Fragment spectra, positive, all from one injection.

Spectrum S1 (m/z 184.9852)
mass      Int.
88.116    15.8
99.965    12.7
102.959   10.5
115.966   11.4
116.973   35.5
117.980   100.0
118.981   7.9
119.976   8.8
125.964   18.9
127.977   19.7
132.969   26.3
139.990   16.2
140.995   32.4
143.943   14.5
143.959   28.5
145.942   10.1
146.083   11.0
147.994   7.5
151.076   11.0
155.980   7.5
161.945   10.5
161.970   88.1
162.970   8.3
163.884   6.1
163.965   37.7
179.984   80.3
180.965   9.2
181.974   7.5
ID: Reads as inorganic or metal-containing ion. Estimated probability 0.80. Elutes at 10.8 min.

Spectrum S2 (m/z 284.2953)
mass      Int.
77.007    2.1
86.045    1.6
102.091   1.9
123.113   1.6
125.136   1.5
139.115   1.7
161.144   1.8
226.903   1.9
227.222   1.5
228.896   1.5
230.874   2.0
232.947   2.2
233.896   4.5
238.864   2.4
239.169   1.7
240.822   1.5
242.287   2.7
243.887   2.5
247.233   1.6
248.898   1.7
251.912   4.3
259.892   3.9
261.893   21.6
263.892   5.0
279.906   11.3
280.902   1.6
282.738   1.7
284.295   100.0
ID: Best ion formula, uncertain: C18H38NO+. Elutes at 10.8 min.

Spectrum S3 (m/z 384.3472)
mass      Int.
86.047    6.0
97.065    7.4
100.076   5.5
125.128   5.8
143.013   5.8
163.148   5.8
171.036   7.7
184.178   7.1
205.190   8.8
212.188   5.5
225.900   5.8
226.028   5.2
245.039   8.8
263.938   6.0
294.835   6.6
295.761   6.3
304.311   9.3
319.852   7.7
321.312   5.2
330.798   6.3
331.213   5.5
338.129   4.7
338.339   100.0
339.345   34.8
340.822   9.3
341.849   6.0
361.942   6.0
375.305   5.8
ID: Ion formula C23H46NO3+; adduct and structure open. Elutes at 10.8 min.

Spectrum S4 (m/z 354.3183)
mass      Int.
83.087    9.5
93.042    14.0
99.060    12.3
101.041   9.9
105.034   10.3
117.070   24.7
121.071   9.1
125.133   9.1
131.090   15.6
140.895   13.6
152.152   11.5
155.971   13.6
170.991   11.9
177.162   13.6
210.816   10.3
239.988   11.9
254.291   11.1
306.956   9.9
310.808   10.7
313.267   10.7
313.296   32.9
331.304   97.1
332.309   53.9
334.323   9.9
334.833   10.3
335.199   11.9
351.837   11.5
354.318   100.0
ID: Unassigned. Elutes at 10.9 min.

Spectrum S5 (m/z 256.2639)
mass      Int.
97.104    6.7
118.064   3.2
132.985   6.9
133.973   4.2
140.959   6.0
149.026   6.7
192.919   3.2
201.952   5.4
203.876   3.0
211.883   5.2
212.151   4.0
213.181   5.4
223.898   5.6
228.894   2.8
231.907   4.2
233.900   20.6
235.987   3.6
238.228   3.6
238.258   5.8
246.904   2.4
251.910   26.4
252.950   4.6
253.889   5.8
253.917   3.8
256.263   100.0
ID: Best ion formula, uncertain: C16H34NO+. A better scan would help confirm this. Elutes at 11.0 min.

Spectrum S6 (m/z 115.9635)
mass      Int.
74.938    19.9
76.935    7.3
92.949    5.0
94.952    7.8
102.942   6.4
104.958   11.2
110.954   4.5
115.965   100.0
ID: Reads as inorganic or metal-containing ion. A better scan would help confirm this. Estimated probability 0.76. Elutes at 11.1 min.

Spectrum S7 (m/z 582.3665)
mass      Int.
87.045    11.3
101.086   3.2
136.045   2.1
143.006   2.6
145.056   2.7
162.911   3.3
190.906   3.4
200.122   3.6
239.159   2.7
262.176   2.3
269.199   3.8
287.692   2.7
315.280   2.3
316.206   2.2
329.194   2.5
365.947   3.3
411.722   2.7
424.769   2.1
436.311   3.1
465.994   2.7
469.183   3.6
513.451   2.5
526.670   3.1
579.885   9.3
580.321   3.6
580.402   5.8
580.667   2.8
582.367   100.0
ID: Neutral losses: C6H10O4 to 436.311. Elutes at 11.1 min.

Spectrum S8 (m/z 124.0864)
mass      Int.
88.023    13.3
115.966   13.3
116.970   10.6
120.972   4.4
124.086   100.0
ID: Best ion formula, uncertain: C6H10N3+. Elutes at 11.2 min.

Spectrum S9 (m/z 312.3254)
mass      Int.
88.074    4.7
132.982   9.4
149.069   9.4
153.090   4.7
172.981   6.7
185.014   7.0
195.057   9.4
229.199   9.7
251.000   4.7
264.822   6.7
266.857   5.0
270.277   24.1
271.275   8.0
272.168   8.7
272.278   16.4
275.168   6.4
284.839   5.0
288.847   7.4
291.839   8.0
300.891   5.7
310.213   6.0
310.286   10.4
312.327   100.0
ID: Best ion formula, uncertain: C20H42NO+. A better scan would help confirm this. Elutes at 11.3 min.

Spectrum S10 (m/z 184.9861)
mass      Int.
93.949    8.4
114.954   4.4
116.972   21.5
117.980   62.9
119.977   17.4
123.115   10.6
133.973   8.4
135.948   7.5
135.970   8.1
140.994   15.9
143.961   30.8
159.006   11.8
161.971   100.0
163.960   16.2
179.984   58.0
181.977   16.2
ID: Reads as inorganic or metal-containing ion. Estimated probability 0.80. Elutes at 11.4 min.

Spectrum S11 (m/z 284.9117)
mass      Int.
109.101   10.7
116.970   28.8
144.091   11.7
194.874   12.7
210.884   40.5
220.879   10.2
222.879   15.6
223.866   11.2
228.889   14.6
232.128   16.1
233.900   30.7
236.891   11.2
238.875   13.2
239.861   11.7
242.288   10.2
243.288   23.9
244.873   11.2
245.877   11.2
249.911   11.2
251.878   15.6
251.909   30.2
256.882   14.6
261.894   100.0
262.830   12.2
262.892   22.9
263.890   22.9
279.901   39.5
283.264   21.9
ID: Neutral losses: C2H4 to 256.882. Elutes at 11.5 min.

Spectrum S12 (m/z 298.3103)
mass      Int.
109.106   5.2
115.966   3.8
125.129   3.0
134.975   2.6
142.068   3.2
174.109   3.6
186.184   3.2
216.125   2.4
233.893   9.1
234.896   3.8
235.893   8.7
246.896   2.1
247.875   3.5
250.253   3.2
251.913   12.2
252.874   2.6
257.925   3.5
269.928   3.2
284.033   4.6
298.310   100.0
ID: Best ion formula, uncertain: C19H40NO+. Elutes at 11.6 min.

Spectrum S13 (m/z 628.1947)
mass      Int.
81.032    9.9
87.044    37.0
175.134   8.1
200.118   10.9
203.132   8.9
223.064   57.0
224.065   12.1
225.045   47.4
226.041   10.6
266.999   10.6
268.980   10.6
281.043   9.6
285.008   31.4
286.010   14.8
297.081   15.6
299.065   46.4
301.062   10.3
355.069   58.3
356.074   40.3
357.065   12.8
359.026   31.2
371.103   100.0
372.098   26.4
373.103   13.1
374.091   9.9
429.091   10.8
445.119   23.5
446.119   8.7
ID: Reads as siloxane background ion. A better scan would help confirm this. Estimated probability 0.93. Elutes at 11.6 min.

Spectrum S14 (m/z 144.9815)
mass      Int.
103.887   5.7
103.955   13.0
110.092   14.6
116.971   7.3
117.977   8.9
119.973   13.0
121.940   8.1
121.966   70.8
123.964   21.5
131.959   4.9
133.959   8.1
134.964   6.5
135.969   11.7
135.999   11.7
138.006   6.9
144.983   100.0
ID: Reads as inorganic or metal-containing ion. A better scan would help confirm this. Estimated probability 0.67. Elutes at 11.6 min.

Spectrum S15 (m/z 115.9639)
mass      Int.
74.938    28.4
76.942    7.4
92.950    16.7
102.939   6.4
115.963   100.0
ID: Reads as inorganic or metal-containing ion. Estimated probability 0.80. Elutes at 11.6 min.

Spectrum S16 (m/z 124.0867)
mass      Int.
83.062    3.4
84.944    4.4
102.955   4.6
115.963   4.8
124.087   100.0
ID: Best ion formula, uncertain: C6H10N3+. A better scan would help confirm this. Elutes at 11.7 min.

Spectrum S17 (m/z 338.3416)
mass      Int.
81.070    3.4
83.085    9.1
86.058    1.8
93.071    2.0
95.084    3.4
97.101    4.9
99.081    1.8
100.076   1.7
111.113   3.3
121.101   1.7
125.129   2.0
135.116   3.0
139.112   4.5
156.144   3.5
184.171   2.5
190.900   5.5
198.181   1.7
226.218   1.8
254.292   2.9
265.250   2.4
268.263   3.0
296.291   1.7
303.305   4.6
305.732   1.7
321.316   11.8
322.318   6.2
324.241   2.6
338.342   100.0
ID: Probably FA 22:1 amide, C22H43NO, as [M+H]+. Elutes at 11.8 min.

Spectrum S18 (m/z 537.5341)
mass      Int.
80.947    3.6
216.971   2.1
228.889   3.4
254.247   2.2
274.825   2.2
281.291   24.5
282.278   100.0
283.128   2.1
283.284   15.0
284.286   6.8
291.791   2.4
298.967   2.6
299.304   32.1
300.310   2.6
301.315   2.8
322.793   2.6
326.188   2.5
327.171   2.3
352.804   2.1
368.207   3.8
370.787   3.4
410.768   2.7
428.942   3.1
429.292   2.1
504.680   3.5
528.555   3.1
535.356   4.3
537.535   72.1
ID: Tentatively N-[2-(hexadecanoylamino)ethyl]hexadecanamide, CCCCCCCCCCCCCCCC(=O)NCCNC(=O)CCCCCCCCCCCCCCC or a related isomer (C34H68N2O2, [M+H]+). A better scan would help confirm this. Estimated probability 0.67. Elutes at 11.8 min.
Ranked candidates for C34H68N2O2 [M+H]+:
- N-[2-(hexadecanoylamino)ethyl]hexadecanamide, CCCCCCCCCCCCCCCC(=O)NCCNC(=O)CCCCCCCCCCCCCCC, p=67%
- other, p=33%
Assigned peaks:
- 282.278 C18H36NO+
- 299.304 C18H39N2O+
- 537.535 precursor

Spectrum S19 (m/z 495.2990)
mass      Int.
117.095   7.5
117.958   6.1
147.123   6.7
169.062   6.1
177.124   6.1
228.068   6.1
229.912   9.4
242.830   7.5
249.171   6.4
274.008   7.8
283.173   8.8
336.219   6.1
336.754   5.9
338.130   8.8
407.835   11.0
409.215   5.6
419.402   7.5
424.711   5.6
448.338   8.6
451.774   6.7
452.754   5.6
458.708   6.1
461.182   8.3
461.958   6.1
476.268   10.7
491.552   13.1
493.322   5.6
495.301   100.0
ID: Ion formula C29H45NaO3P+; adduct and structure open. This ion alone may not settle the call. Elutes at 11.8 min.

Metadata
Species: Mus musculus
Mass spectrometer: maXis
Treatment: saline, no Streptococcus
Material: urine
Data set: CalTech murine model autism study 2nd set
